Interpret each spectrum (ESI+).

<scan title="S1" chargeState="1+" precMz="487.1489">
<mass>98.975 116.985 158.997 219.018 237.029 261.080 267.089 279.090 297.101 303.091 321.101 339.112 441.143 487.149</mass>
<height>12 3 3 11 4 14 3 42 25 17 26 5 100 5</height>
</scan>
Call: Losses from the precursor: CH2O2 to 441.143. Formula candidates: C19H27N4O9S+ (score 0.08, explains 91%). Observed at 86 s.

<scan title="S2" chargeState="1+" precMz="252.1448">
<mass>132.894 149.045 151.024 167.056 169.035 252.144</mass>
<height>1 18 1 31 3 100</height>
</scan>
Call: Likely siloxane background ion. (p = 0.95). Observed at 143 s.

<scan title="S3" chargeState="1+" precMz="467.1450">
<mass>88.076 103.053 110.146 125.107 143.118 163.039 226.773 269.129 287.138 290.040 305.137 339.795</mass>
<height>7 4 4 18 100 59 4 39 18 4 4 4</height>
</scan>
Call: Formula candidates: C24H23N2O8+ (score 0.59, explains 75%). Assuming C24H23N2O8+: fragment formulas: 287.138 C16H19N2O3+, 269.129 C16H17N2O2+, 163.039 C9H7O3+, 125.107 C7H13N2+, 88.076 C4H10NO+. Observed at 147 s.

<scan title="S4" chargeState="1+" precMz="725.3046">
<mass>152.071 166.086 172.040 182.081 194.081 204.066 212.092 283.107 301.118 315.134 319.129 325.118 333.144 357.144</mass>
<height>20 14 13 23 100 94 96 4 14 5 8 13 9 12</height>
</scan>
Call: Small ions: 152.071 C8H10NO2+. Formula candidates: C39H46N2NaO10+ (score 0.09, explains 100%). Observed at 155 s.

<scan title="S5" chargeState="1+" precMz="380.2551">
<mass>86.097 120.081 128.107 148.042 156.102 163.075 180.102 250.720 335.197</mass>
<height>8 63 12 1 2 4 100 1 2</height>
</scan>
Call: Formula candidates: C20H34N3O4+ (score 0.87, explains 93%). The first would be C20H33N3O4 as [M+H]+. Assuming C20H34N3O4+: assigned ions: 180.102 C10H14NO2+, 128.107 C7H14NO+, 120.081 C8H10N+, 86.097 C5H12N+. Observed at 222 s.

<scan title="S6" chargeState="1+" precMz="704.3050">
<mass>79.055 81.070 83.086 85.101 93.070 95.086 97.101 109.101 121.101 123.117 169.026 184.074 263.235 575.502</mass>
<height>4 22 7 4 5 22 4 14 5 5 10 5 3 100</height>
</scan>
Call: Small ions: 123.117 C9H15+, 109.101 C8H13+, 95.086 C7H11+, 93.070 C7H9+, 83.086 C6H11+, 81.070 C6H9+. Observed at 313 s.

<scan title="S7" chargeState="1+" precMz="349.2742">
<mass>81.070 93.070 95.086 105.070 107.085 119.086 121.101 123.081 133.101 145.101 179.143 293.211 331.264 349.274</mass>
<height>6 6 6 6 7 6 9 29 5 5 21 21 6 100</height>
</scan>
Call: Ion formula C22H37O3+; adduct and structure open. A better scan would help confirm this. (p = 0.97). Observed at 325 s.
Assigned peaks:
- 81.070: C6H9+
- 93.070: C7H9+
- 95.086: C7H11+
- 105.070: C8H9+
- 107.085: C8H11+
- 119.086: C9H11+
- 121.101: C9H13+
- 123.081: C8H11O+
- 133.101: C10H13+
- 145.101: C11H13+
- 179.143: C12H19O+ loss of C10H18O2
- 293.211: C18H29O3+ loss of C4H8
- 331.264: C22H35O2+ loss of H2O
- 349.274: C22H37O3+ precursor

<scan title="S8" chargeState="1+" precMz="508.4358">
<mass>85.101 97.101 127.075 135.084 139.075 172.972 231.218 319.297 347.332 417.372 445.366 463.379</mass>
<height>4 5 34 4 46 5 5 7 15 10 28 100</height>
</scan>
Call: Tentative composition C31H58NO4+. (p = 0.83). Observed at 364 s.
Assigned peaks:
- 85.101: C6H13+
- 97.101: C7H13+
- 127.075: C7H11O2+
- 139.075: C8H11O2+
- 347.332: C24H43O+ loss of C7H15NO3
- 417.372: C28H49O2+ loss of C3H9NO2
- 463.379: C29H51O4+ loss of C2H7N

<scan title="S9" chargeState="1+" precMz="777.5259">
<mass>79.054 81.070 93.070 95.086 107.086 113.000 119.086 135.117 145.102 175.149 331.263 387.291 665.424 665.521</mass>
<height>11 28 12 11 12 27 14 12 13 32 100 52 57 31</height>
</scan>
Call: Small ions: 145.102 C11H13+, 135.117 C10H15+, 119.086 C9H11+, 107.086 C8H11+, 95.086 C7H11+, 93.070 C7H9+, 81.070 C6H9+, 79.054 C6H7+. Observed at 402 s.

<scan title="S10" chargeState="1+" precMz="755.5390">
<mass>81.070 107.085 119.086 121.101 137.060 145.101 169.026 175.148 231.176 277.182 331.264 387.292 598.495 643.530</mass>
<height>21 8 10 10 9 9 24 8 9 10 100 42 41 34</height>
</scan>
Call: Small ions: 145.101 C11H13+, 137.060 C8H9O2+, 121.101 C9H13+, 119.086 C9H11+, 107.085 C8H11+, 81.070 C6H9+. Observed at 422 s.

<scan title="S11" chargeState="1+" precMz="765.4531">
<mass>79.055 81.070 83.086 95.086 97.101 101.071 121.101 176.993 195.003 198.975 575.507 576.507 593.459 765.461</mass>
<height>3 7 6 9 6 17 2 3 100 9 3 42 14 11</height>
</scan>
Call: Small ions: 101.071 C4H9N2O+, 97.101 C7H13+, 95.086 C7H11+, 83.086 C6H11+, 81.070 C6H9+. Observed at 463 s.

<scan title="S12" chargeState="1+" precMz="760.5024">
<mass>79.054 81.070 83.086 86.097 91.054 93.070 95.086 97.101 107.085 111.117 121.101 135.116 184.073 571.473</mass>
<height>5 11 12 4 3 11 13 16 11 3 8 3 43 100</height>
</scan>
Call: Small ions: 121.101 C9H13+, 107.085 C8H11+, 97.101 C7H13+, 95.086 C7H11+, 93.070 C7H9+, 83.086 C6H11+, 81.070 C6H9+. Observed at 464 s.

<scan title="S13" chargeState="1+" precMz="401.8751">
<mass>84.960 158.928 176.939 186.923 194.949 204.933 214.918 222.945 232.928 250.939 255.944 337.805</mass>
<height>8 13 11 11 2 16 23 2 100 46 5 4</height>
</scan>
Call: Likely inorganic or metal-containing ion. (p = 0.80). Observed at 467 s.

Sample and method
Organism or sample type: Cucumis melo
Acquired on: Q Exactive
Run details: treatment: Pseudomonas 3610; material: leaf 3
Data set: bacterized plants
Tags: Bacterized plants
Accession: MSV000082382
